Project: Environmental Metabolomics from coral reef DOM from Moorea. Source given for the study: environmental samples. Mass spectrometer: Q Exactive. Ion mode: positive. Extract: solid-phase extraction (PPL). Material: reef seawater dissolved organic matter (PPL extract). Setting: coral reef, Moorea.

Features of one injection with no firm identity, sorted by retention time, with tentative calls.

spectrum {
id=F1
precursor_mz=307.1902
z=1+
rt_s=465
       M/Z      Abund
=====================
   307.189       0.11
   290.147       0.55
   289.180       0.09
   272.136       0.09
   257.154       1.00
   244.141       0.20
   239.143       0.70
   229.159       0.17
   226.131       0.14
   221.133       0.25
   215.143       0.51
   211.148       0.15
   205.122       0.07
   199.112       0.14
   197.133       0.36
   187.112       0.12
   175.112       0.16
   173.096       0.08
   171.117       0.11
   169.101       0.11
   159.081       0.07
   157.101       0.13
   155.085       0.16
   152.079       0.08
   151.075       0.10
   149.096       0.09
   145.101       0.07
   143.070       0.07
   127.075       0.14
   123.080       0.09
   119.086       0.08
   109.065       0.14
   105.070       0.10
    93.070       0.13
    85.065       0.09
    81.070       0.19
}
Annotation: Tentative composition C18H27O4+. A better scan would help confirm this. (p = 0.90).
Assigned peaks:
  81.070 C6H9+
  85.065 C5H9O+
  93.070 C7H9+
  105.070 C8H9+
  109.065 C7H9O+
  119.086 C9H11+
  123.080 C8H11O+
  127.075 C7H11O2+
  143.070 C7H11O3+
  145.101 C11H13+
  149.096 C10H13O+
  151.075 C9H11O2+
  155.085 C12H11+
  157.101 C12H13+
  159.081 C11H11O+
  171.117 C13H15+
  173.096 C12H13O+
  175.112 C12H15O+
  187.112 C13H15O+
  197.133 C15H17+
  205.122 C13H17O2+
  211.148 C16H19+ (loss of C2H8O4)
  215.143 C15H19O+ (loss of C3H8O3)
  221.133 C17H17+ (loss of CH10O4)
  229.159 C16H21O+ (loss of C2H6O3)
  239.143 C17H19O+ (loss of CH8O3)
  257.154 C17H21O2+ (loss of CH6O2)
  289.180 C18H25O3+ (loss of H2O)
  307.189 C18H27O4+ precursor

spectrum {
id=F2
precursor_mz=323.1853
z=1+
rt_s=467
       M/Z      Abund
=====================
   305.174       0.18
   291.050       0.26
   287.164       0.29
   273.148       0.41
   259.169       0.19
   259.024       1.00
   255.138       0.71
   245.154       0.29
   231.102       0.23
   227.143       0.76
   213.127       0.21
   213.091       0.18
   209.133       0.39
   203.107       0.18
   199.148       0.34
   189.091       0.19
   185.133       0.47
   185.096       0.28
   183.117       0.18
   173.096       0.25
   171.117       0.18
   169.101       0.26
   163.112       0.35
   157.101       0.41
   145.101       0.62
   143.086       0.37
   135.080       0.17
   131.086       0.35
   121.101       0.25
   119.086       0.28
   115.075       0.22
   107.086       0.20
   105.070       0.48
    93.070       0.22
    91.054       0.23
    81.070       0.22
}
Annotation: Ion C18H27O5+, likely [M+H]+ of C18H26O5; structure open. (p = 0.88).
Assigned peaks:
  81.070 C6H9+
  91.054 C7H7+
  93.070 C7H9+
  105.070 C8H9+
  107.086 C8H11+
  115.075 C6H11O2+
  119.086 C9H11+
  121.101 C9H13+
  131.086 C10H11+
  135.080 C9H11O+
  143.086 C11H11+
  145.101 C11H13+
  157.101 C12H13+
  163.112 C11H15O+
  169.101 C13H13+
  171.117 C13H15+
  173.096 C12H13O+
  185.133 C14H17+
  189.091 C12H13O2+
  199.148 C15H19+
  203.107 C13H15O2+
  209.133 C16H17+
  213.127 C15H17O+
  227.143 C16H19O+ (loss of C2H8O4)
  245.154 C16H21O2+ (loss of C2H6O3)
  255.138 C17H19O2+ (loss of CH8O3)
  259.169 C17H23O2+ (loss of CH2O2 + H2O)
  273.148 C17H21O3+ (loss of CH6O2)
  287.164 C18H23O3+ (loss of 2 H2O)
  305.174 C18H25O4+ (loss of H2O)

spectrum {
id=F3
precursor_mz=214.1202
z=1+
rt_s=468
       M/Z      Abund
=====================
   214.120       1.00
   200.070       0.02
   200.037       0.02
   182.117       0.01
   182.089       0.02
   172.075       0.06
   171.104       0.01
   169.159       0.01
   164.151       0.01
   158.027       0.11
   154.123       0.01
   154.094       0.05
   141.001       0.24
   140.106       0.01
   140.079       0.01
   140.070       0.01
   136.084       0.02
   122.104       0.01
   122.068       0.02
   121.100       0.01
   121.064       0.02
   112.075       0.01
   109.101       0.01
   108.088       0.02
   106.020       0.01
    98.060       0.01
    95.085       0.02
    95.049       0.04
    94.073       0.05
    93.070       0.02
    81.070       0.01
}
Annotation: Tentative composition C12H17NNaO+. This ion alone may not settle the call.

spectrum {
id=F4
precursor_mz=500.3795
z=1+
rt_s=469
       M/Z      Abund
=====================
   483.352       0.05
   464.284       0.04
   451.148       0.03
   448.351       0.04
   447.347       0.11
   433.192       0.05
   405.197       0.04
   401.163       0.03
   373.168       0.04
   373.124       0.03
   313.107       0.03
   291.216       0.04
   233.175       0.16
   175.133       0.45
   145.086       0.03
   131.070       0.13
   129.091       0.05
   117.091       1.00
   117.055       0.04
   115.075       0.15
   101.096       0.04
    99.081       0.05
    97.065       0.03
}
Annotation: Likely PPG (8), CC(O)COC(C)COC(C)COC(C)COC(C)COC(C)COC(C)COC(C)CO (C24H50O9, [M+NH4]+). (p = 0.73).
Assigned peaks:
  99.081 C6H11O+
  115.075 C6H11O2+
  117.055 C5H9O3+
  117.091 C6H13O2+
  129.091 C7H13O2+
  131.070 C6H11O3+
  175.133 C9H19O3+
  233.175 C12H25O4+
  483.352 C24H51O9+ (loss of NH3)
Ranked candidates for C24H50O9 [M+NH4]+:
  PPG (8), CC(O)COC(C)COC(C)COC(C)COC(C)COC(C)COC(C)COC(C)CO (0.73)
  OCCCOCCCOCCCOCCCOCCCOCCCOCCCOCCCO (0.05)
  CC(O)COC(C)COC(C)COC(C)COCC(C)OCC(C)OCC(C)OCC(C)O (0.04)
  not listed (0.18)

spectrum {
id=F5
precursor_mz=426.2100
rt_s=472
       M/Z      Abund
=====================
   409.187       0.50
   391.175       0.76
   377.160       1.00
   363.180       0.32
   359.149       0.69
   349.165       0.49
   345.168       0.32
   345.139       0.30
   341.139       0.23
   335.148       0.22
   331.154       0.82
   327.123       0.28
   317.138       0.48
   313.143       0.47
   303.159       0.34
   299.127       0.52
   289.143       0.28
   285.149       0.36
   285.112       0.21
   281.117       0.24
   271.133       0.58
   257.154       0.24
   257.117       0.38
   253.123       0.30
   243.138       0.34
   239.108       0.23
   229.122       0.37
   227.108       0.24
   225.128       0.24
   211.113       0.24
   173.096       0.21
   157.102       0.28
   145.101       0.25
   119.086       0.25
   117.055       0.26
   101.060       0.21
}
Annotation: Tentative composition C19H33NNaO8+. This ion alone may not settle the call. (p = 0.88).
Assigned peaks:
  101.060 C5H9O2+
  117.055 C5H9O3+
  119.086 C9H11+
  145.101 C11H13+
  157.102 C12H13+
  173.096 C12H13O+
  211.113 C15H15O+
  225.128 C16H17O+
  229.122 C15H17O2+
  243.138 C16H19O2+
  253.123 C17H17O2+
  257.117 C16H17O3+
  257.154 C17H21O2+
  271.133 C17H19O3+
  285.112 C17H17O4+
  285.149 C18H21O3+
  289.143 C17H21O4+
  299.127 C18H19O4+
  303.159 C18H23O4+
  317.138 C18H21O5+
  331.154 C19H23O5+ (loss of H10NNaO3)
  335.148 C18H23O6+ (loss of CH10NNaO2)
  349.165 C19H25O6+ (loss of H8NNaO2)

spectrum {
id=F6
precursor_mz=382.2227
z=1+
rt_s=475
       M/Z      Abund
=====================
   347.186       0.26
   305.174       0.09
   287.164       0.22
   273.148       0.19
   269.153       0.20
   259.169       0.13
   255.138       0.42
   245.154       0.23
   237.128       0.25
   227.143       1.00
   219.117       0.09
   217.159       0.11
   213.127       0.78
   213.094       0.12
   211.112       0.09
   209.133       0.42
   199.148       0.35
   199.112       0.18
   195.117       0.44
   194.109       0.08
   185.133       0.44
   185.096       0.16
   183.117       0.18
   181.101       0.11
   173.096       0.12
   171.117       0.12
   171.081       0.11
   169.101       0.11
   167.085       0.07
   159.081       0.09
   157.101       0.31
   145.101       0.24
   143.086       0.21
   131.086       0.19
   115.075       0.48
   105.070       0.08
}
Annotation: Ion C20H32NO6+, likely [M+NH4]+ of C20H28O6; structure open. (p = 0.98).
Assigned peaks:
  105.070 C8H9+
  115.075 C6H11O2+
  131.086 C10H11+
  143.086 C11H11+
  145.101 C11H13+
  157.101 C12H13+
  159.081 C11H11O+
  167.085 C13H11+
  169.101 C13H13+
  171.081 C12H11O+
  171.117 C13H15+
  173.096 C12H13O+
  181.101 C14H13+
  183.117 C14H15+
  185.096 C13H13O+
  185.133 C14H17+
  195.117 C15H15+
  199.112 C14H15O+
  199.148 C15H19+
  209.133 C16H17+
  217.159 C15H21O+
  219.117 C17H15+
  237.128 C17H17O+
  245.154 C16H21O2+
  255.138 C17H19O2+
  259.169 C17H23O2+
  269.153 C18H21O2+
  273.148 C17H21O3+
  287.164 C18H23O3+ (loss of C2H9NO3)
  305.174 C18H25O4+ (loss of C2H7NO2)
  347.186 C20H27O5+ (loss of H2O + NH3)

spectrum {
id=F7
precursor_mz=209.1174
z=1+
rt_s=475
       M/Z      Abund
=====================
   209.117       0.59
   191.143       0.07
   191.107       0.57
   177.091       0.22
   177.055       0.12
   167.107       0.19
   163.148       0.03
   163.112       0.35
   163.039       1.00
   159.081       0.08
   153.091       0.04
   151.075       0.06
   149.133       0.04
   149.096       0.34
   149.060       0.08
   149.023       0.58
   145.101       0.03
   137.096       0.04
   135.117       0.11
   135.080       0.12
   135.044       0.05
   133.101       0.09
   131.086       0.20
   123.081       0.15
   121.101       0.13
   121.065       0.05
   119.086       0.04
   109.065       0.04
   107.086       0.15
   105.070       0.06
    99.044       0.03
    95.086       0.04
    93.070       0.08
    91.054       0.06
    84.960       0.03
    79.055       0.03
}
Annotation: Ion formula C12H17O3+; adduct and structure open. (p = 1.00).
Assigned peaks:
  91.054 C7H7+
  93.070 C7H9+
  105.070 C8H9+
  107.086 C8H11+
  121.065 C8H9O+ (loss of C4H8O2)
  121.101 C9H13+ (loss of C3H4O3)
  123.081 C8H11O+ (loss of C4H6O2)
  131.086 C10H11+ (loss of C2H6O3)
  133.101 C10H13+ (loss of C2H4O3)
  135.044 C8H7O2+ (loss of C4H10O)
  135.080 C9H11O+ (loss of C3H6O2)
  135.117 C10H15+ (loss of C2H2O3)
  149.060 C9H9O2+ (loss of C3H8O)
  149.096 C10H13O+ (loss of C2H4O2)
  151.075 C9H11O2+ (loss of C3H6O)
  153.091 C9H13O2+ (loss of C3H4O)
  159.081 C11H11O+ (loss of CH6O2)
  163.112 C11H15O+ (loss of CH2O2)
  167.107 C10H15O2+ (loss of C2H2O)
  177.091 C11H13O2+ (loss of CH4O)
  191.107 C12H15O2+ (loss of H2O)
  209.117 C12H17O3+ precursor

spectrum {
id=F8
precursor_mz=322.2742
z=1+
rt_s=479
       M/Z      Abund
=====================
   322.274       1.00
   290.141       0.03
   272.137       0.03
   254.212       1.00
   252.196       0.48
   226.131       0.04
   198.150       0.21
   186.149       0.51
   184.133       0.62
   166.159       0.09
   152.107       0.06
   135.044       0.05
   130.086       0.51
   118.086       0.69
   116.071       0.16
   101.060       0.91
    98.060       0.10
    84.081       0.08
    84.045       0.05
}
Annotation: Ion C20H36NO2+, likely [M+H]+ of C20H35NO2; structure open. (p = 0.89).
Assigned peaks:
  84.045 C4H6NO+
  84.081 C5H10N+
  98.060 C5H8NO+
  101.060 C5H9O2+
  116.071 C5H10NO2+
  118.086 C5H12NO2+
  130.086 C6H12NO2+
  135.044 C8H7O2+
  152.107 C9H14NO+
  166.159 C11H20N+
  184.133 C10H18NO2+
  186.149 C10H20NO2+
  198.150 C11H20NO2+
  252.196 C15H26NO2+ (loss of C5H10)
  254.212 C15H28NO2+ (loss of C5H8)
  322.274 C20H36NO2+ precursor

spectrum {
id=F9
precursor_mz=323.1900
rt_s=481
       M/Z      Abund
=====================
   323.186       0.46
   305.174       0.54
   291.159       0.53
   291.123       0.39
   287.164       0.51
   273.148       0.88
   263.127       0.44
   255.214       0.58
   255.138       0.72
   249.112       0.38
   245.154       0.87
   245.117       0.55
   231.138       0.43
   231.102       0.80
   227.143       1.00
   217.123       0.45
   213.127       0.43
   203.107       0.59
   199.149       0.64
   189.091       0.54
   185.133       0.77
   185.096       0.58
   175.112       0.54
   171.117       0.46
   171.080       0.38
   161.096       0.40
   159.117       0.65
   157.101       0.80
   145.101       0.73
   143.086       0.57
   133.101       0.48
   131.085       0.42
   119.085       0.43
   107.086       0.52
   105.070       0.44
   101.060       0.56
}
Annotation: Likely calcium adduct ion: CaC17H31O3+. (p = 0.50)

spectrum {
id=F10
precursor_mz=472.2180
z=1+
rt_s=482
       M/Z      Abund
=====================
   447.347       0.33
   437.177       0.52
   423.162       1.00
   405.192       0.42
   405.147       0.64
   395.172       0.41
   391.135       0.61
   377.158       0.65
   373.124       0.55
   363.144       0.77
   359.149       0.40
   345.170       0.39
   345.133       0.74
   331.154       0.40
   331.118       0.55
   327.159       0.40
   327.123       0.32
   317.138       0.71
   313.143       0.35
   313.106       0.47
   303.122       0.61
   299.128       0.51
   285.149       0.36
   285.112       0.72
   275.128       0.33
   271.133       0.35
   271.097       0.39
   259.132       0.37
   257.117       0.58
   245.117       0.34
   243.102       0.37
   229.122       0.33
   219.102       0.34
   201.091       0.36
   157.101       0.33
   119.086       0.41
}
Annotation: Ion C22H34NO10+, likely [M+NH4]+ of C22H30O10; structure open.

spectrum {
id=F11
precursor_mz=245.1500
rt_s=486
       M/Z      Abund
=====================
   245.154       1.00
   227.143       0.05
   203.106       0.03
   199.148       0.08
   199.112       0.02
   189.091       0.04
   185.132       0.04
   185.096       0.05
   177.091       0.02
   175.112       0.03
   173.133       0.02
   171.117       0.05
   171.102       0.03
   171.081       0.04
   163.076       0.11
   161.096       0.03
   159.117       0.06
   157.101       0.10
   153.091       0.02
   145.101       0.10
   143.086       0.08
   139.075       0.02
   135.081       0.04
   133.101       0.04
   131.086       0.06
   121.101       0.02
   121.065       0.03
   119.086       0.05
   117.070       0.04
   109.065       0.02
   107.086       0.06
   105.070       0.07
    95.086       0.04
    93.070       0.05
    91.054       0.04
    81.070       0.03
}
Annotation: By mass alone: 171.102 C9H15O3+, 153.091 C9H13O2+, 135.081 C9H11O+, 133.101 C10H13+, 121.101 C9H13+, 121.065 C8H9O+, 119.086 C9H11+, 109.065 C7H9O+, 107.086 C8H11+, 105.070 C8H9+, 95.086 C7H11+, 93.070 C7H9+, 91.054 C7H7+, 81.070 C6H9+. Possible markers: 91.054 (benzyl or tropylium).

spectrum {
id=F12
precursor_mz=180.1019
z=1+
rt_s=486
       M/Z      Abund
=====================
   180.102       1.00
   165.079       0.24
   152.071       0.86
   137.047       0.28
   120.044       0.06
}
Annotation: Tentatively ethyl 4-(methylamino)benzoate, CCOC(=O)c1ccc(NC)cc1 (C10H13NO2, [M+H]+). (p = 0.54).
Assigned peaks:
  120.044 C7H6NO+ (loss of C3H8O)
  137.047 C7H7NO2+•
  152.071 C8H10NO2+ (loss of C2H4)
  165.079 C9H11NO2+•
  180.102 C10H14NO2+ precursor
Ranked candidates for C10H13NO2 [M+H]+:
  ethyl 4-(methylamino)benzoate, CCOC(=O)c1ccc(NC)cc1 (0.54)
  not listed (0.46)

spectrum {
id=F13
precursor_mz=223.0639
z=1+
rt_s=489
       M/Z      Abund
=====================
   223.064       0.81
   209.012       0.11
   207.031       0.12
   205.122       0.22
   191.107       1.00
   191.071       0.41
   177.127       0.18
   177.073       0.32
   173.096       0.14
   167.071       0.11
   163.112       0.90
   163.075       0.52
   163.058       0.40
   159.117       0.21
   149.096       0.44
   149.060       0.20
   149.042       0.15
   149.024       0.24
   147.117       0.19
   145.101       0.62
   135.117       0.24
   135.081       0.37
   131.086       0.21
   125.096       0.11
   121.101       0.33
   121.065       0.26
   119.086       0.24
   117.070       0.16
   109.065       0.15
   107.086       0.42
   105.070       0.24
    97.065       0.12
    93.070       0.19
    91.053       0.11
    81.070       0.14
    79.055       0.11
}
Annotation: By mass alone: 135.081 C9H11O+, 131.086 C10H11+, 125.096 C8H13O+, 121.065 C8H9O+, 119.086 C9H11+, 117.070 C9H9+, 109.065 C7H9O+, 107.086 C8H11+, 105.070 C8H9+, 97.065 C6H9O+, 93.070 C7H9+, 81.070 C6H9+, 79.055 C6H7+.

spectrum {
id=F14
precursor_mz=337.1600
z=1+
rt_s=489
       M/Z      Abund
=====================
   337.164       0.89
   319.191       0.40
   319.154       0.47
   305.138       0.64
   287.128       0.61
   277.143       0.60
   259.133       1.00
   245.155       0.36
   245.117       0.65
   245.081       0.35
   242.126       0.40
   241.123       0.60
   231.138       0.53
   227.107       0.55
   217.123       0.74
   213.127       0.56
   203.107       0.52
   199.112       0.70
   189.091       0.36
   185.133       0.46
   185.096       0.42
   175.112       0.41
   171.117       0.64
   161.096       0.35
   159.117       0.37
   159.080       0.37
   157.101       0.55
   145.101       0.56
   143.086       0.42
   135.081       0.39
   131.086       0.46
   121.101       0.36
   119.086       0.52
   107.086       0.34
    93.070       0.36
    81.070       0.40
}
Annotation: Likely calcium adduct ion: CaC13H31NO4S+. (p = 0.62)

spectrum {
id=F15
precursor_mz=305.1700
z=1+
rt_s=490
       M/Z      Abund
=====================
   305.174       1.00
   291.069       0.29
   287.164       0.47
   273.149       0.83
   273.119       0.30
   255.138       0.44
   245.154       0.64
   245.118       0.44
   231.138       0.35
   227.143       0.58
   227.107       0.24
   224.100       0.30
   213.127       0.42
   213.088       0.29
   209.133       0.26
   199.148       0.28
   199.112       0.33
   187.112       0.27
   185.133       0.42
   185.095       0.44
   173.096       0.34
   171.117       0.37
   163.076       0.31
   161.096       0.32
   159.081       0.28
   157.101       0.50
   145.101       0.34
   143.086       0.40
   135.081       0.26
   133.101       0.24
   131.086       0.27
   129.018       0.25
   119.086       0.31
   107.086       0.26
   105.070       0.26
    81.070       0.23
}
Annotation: By mass alone: 171.117 C13H15+, 157.101 C12H13+, 145.101 C11H13+, 143.086 C11H11+, 135.081 C9H11O+, 133.101 C10H13+, 131.086 C10H11+, 129.018 C5H5O4+, 119.086 C9H11+, 107.086 C8H11+, 105.070 C8H9+, 81.070 C6H9+.
